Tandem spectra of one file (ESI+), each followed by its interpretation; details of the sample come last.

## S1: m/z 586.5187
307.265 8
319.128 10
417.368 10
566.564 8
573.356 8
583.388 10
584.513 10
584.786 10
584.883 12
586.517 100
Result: Tentative composition C38H68NO3+. A better scan would help confirm this. RT = 597 s

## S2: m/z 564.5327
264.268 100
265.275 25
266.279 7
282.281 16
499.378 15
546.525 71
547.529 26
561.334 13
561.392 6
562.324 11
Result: A weak lead: Cer 36:2;O2, C36H69NO3, [M+H]+. RT = 598 s.
Peak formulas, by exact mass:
264.268 C18H34N+
546.525 C36H68NO2+

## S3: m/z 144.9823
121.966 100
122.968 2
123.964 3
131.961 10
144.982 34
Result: Likely inorganic or metal-containing ion. RT = 599 s

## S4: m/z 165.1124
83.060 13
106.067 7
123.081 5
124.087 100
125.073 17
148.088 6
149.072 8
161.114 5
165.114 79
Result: By mass alone: 124.087 C6H10N3+, 83.060 C4H7N2+. RT = 604 s

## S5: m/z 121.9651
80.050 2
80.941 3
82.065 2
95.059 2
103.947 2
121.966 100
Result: Likely inorganic or metal-containing ion. A better scan would help confirm this. RT = 613 s

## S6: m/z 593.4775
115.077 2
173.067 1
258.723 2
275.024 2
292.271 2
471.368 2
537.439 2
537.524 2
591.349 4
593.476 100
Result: Tentative composition C36H65O6+. A better scan would help confirm this. RT = 614 s

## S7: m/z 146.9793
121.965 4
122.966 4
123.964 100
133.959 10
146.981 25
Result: Likely inorganic or metal-containing ion. RT = 616 s

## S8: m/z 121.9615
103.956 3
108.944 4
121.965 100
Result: Likely inorganic or metal-containing ion. A better scan would help confirm this. RT = 616 s

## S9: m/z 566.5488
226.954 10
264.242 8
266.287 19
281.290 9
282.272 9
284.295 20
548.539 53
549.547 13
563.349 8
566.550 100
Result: Ion C36H72NO3+, likely [M+H]+ of C36H71NO3; structure open. RT = 619 s

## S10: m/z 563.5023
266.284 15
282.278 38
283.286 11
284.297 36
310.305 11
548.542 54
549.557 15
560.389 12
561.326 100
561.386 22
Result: Tentative composition C36H67O4+. A better scan would help confirm this. Much of the strong signal is not assigned to this ion. RT = 619 s

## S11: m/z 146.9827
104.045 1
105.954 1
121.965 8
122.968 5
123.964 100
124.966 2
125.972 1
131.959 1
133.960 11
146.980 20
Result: Likely inorganic or metal-containing ion. RT = 621 s

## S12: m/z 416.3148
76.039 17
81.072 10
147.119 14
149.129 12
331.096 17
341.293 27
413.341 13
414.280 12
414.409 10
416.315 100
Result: [M+H-H2O]+ of C26H43NO4; a weak lead is Glycolithocholic acid, CC(CCC(=O)NCC(=O)O)C1CCC2C3CCC4CC(O)CCC4(C)C3CCC12C or something close to it. RT = 622 s

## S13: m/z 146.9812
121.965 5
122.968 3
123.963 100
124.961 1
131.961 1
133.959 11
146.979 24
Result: Likely inorganic or metal-containing ion. RT = 624 s

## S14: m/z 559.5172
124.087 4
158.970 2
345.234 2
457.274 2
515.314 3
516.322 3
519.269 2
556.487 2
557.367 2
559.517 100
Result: Tentative composition C34H68N2NaO2+. This ion alone may not settle the call. RT = 627 s

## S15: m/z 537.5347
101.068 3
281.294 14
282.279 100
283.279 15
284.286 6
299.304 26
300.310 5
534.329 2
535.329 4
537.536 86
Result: Ion C34H69N2O2+, likely [M+H]+ of C34H68N2O2; structure open. A better scan would help confirm this. RT = 628 s.
Structure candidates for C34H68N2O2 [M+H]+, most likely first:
N-[2-(hexadecanoylamino)ethyl]hexadecanamide, CCCCCCCCCCCCCCCC(=O)NCCNC(=O)CCCCCCCCCCCCCCC (0.45)
none of these (0.55)
Peak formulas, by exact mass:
281.294 C18H37N2+
282.279 C18H36NO+
537.536 C34H69N2O2+ (precursor)

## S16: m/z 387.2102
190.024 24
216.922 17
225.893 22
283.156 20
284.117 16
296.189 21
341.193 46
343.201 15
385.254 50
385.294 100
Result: Tentative composition C22H31N2O2S+. A better scan would help confirm this. RT = 630 s

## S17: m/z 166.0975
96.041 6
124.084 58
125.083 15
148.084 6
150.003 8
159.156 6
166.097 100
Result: Ion formula C8H12N3O+; adduct and structure open. A better scan would help confirm this. RT = 630 s

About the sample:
Species: Homo sapiens
Mass spectrometer: maXis
Study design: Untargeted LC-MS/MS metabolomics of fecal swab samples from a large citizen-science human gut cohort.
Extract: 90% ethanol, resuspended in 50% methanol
Clinical group: healthy
Material: feces
Dataset: AmericanGut3K dataset
Tags: Fecal
